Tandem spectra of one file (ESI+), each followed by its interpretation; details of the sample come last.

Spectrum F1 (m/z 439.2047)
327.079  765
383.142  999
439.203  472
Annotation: Likely formula C26H31O4P ([M+H]+, ion C26H32O4P+). (p = 0.78). RT 899 s.
Annotated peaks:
- 327.079 = C18H16O4P+
- 383.142 = C22H24O4P+
- 439.203 = C26H32O4P+ (precursor)
Chance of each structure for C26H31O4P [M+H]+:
- bis(4-tert-butylphenyl) phenyl phosphate, CC(C)(C)c1ccc(OP(=O)(Oc2ccccc2)Oc2ccc(C(C)(C)C)cc2)cc1, p=30%
- bis(2-tert-butylphenyl) phenyl phosphate, CC(C)(C)c1ccccc1OP(=O)(Oc1ccccc1)Oc1ccccc1C(C)(C)C, p=12%
- (2,4-ditert-butylphenyl) diphenyl phosphate, CC(C)(C)c1ccc(OP(=O)(Oc2ccccc2)Oc2ccccc2)c(C(C)(C)C)c1, p=3%
- none of these, p=55%

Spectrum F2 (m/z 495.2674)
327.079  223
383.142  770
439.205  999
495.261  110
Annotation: Tentatively tris(4-tert-butylphenyl) phosphate, CC(C)(C)c1ccc(OP(=O)(Oc2ccc(C(C)(C)C)cc2)Oc2ccc(C(C)(C)C)cc2)cc1 (C30H39O4P, [M+H]+). (p = 0.53). RT 901 s.
Annotated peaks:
- 327.079 = C18H16O4P+
- 383.142 = C22H24O4P+
- 439.205 = C26H32O4P+
Chance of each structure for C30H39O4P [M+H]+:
- tris(4-tert-butylphenyl) phosphate, CC(C)(C)c1ccc(OP(=O)(Oc2ccc(C(C)(C)C)cc2)Oc2ccc(C(C)(C)C)cc2)cc1, p=53%
- Tris(tert-butylphenyl) phosphate, CC(C)(C)c1ccccc1OP(=O)(Oc1ccccc1C(C)(C)C)Oc1ccccc1C(C)(C)C, p=9%
- tris[4-(2-methylpropyl)phenyl] phosphate, CC(C)Cc1ccc(OP(=O)(Oc2ccc(CC(C)C)cc2)Oc2ccc(CC(C)C)cc2)cc1, p=6%
- none of these, p=32%

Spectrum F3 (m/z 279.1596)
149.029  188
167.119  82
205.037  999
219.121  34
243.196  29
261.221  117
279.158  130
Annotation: Composition C16H23O4+; not identified further. A better scan would help confirm this. Much of the strong signal is not assigned to this ion. RT 905 s.

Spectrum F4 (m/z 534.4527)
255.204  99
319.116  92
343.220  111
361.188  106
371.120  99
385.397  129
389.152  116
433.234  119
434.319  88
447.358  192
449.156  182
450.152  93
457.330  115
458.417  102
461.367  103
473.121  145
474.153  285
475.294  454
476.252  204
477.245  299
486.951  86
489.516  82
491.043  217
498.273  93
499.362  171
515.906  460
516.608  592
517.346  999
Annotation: Best ion formula, uncertain: C33H60NO4+. A better scan would help confirm this. Much of the strong signal is not assigned to this ion. RT 911 s.

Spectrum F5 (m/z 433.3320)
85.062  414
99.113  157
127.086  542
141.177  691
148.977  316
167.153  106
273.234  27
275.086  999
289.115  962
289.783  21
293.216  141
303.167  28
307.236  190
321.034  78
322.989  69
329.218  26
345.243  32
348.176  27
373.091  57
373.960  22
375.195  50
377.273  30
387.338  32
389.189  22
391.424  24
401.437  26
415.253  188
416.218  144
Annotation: Best ion formula, uncertain: C27H45O4+. A better scan would help confirm this. Much of the strong signal is not assigned to this ion. RT 920 s.

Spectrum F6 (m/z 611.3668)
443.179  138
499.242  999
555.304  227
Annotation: Best ion formula, uncertain: C40H52O3P+. Class: Benzene and substituted derivatives. (p = 0.66). RT 932 s.
Annotated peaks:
- 443.179 = C28H28O3P+
- 499.242 = C32H36O3P+
- 555.304 = C36H44O3P+
Chance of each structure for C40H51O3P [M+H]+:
- CC(C)(C)c1ccc(OP(Oc2ccc(-c3ccccc3)cc2)Oc2ccc(C(C)(C)C)cc2C(C)(C)C)c(C(C)(C)C)c1 (in silico), p=10%
- none of these, p=90%

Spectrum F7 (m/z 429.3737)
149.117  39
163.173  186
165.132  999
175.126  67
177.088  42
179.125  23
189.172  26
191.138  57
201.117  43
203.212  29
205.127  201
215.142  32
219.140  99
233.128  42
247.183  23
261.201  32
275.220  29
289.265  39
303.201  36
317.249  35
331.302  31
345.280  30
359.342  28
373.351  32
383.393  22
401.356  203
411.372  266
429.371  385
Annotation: Composition C29H49O2+; not identified further. A better scan would help confirm this. Much of the strong signal is not assigned to this ion. RT 938 s.

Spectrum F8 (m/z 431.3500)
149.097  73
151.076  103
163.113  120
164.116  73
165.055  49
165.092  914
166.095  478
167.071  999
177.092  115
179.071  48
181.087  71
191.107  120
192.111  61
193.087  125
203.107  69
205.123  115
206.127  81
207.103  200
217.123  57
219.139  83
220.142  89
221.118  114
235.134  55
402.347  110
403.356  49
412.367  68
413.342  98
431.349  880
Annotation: Candidate ion formulas, none certain: C23H47N2O5+, score 0.68. The first would be C23H46N2O5 as [M+H]+. Under C23H47N2O5+: assigned ions: 403.356 C22H47N2O4+, 235.134 C14H19O3+, 221.118 C13H17O3+, 219.139 C14H19O2+, 217.123 C14H17O2+, 207.103 C12H15O3+, 205.123 C13H17O2+, 203.107 C13H15O2+, 193.087 C11H13O3+, 191.107 C12H15O2+, 181.087 C10H13O3+, 179.071 C10H11O3+, 177.092 C11H13O2+, 167.071 C9H11O3+, 165.092 C10H13O2+, 165.055 C9H9O3+, 163.113 C11H15O+, 151.076 C9H11O2+, 149.097 C10H13O+. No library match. RT 940 s.

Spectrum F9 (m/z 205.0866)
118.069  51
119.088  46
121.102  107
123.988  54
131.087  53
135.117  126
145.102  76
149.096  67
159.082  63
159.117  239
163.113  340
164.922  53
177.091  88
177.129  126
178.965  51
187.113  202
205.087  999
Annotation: Best ion formula, uncertain: C12H13O3+. A better scan would help confirm this. RT 958 s.

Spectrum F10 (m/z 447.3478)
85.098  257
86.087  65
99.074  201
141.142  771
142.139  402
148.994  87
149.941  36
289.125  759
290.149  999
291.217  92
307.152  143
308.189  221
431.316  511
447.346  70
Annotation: Best ion formula, uncertain: C28H47O4+. Much of the strong signal is not assigned to this ion. RT 961 s.

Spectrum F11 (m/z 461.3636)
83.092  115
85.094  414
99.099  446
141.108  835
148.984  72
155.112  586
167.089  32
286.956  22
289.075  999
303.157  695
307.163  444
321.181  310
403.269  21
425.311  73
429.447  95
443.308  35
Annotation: Composition C29H49O4+; not identified further. A better scan would help confirm this. Much of the strong signal is not assigned to this ion. RT 962 s.

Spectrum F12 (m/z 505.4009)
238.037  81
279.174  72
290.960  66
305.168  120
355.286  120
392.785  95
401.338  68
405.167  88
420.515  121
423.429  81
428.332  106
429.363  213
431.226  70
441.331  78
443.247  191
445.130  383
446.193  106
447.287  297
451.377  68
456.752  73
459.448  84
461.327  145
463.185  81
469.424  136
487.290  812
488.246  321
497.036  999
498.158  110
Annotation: Best ion formula, uncertain: C30H53N2O4+. A better scan would help confirm this. Much of the strong signal is not assigned to this ion. RT 962 s.

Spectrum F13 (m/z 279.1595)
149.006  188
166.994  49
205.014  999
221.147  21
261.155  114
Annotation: Best ion formula, uncertain: C16H23O4+. A better scan would help confirm this. Much of the strong signal is not assigned to this ion. RT 965 s.

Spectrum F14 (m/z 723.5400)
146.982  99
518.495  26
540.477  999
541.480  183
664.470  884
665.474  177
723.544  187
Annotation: Tentatively the lipid SM 34:2;O2 (C39H77N2O6P, [M+Na]+). (p = 0.54). RT 965 s.
Annotated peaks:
- 146.982 = C2H5NaO4P+
- 540.477 = C34H63NNaO2+
- 664.470 = C36H68NNaO6P+
- 723.544 = C39H77N2NaO6P+ (precursor)

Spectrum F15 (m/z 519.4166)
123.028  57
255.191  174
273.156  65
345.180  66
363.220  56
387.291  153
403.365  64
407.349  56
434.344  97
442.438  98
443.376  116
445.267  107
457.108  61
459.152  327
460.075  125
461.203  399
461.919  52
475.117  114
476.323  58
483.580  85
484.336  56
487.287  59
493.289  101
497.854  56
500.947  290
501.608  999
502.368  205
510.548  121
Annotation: Best ion formula, uncertain: C31H55N2O4+. A better scan would help confirm this. RT 971 s.

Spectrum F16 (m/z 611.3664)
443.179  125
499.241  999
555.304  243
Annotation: Best ion formula, uncertain: C40H52O3P+. (p = 0.66). RT 973 s.
Annotated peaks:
- 443.179 = C28H28O3P+
- 499.241 = C32H36O3P+
- 555.304 = C36H44O3P+
Chance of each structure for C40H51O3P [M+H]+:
- CC(C)(C)c1ccc(OP(Oc2ccc(-c3ccccc3)cc2)Oc2ccc(C(C)(C)C)cc2C(C)(C)C)c(C(C)(C)C)c1 (in silico), p=10%
- none of these, p=90%

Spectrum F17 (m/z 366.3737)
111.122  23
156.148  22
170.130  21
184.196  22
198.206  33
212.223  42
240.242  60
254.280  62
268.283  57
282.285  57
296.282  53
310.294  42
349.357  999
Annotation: Composition C24H48NO+; not identified further. A better scan would help confirm this. Much of the strong signal is not assigned to this ion. RT 983 s.

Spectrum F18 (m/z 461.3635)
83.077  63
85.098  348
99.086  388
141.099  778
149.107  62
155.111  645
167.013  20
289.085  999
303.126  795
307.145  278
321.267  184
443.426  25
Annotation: Composition C29H49O4+; not identified further. A better scan would help confirm this. Much of the strong signal is not assigned to this ion. RT 986 s.

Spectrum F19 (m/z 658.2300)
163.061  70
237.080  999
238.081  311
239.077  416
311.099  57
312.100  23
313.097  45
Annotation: Candidate ion formulas, none certain: C37H40NO6S2+, score 0.14; C34H38ClN3NaO7+, score 0.10. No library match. RT 986 s.

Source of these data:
MS platform: LTQ Velos ETD
Run type: pooled QC
Method: LC-MS/MS lipidomics, positive mode
Data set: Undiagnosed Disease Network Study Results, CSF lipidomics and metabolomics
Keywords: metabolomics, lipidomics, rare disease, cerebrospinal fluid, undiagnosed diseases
